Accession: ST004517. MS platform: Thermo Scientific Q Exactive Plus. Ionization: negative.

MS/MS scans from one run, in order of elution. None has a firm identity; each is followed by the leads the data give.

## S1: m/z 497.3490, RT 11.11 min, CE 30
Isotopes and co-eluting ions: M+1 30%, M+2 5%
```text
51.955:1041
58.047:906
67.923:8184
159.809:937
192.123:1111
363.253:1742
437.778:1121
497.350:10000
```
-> Ion formula probably C28H49O7-. A better scan would help confirm this.

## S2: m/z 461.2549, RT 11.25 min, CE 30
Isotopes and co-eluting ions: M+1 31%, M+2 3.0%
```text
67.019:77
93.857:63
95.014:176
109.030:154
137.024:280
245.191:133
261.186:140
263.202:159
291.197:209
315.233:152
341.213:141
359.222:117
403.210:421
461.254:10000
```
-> No confident formula. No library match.

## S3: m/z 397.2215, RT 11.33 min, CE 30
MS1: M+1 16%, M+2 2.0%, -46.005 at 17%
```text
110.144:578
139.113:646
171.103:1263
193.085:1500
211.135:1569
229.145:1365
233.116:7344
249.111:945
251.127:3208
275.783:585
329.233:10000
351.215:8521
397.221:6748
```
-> Ion formula probably C21H33O7-.

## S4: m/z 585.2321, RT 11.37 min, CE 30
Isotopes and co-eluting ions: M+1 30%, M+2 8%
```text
59.014:10000 (C2H3O2-)
127.001:2264 (C3H4NaO4-)
355.192:674 (C22H27O4-)
457.223:817 (C26H33O7- (C3H5NaO4 lost))
517.244:1807 (C28H37O9- (CHNaO2 lost))
585.230:2634 (precursor)
```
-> Ion formula probably C29H38NaO11-. This ion alone may not settle the call. Estimated probability 0.69.

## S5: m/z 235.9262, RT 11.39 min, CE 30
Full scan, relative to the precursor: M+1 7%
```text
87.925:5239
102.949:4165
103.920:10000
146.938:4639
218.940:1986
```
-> Likely inorganic or metal-containing ion. Estimated probability 0.80.

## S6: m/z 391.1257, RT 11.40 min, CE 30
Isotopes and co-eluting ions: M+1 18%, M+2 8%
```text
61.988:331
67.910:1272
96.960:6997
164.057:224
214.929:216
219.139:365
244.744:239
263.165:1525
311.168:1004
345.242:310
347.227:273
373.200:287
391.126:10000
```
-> Precursor loses SO3 to 311.168. Ranked ion formulas (unconfirmed): C17H27O6S2-, score 0.12. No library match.

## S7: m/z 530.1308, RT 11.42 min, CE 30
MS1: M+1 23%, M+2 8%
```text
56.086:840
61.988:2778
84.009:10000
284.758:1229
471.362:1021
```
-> Ranked ion formulas (unconfirmed): C25H24NO12-, score 0.77; C17H30N3O12P2-, score 0.22. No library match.

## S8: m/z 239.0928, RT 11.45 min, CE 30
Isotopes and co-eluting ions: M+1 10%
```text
151.113:4043 (C10H15O- (C2O4 lost))
195.103:10000 (C11H15O3- (CO2 lost))
196.107:330
239.092:2656 (precursor)
```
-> Tentatively CMPF, CCCc1oc(CCC(=O)O)c(C(=O)O)c1C (C12H16O5, [M-H]-). Estimated probability 0.52.
Possible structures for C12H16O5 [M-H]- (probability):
CMPF, CCCc1oc(CCC(=O)O)c(C(=O)O)c1C, p=52%
2-carboxyethyl-5-furanpentanoic acid, O=C(O)CCCCc1ccc(CCC(=O)O)o1, p=8%
5-(2-carboxyethyl)-3-methyl-4-propylfuran-2-carboxylic acid, CCCc1c(CCC(=O)O)oc(C(=O)O)c1C, p=4%
2-(1-carboxyethyl)-4-methyl-5-propylfuran-3-carboxylic acid, CCCc1oc(C(C)C(=O)O)c(C(=O)O)c1C, p=4%
other, p=32%
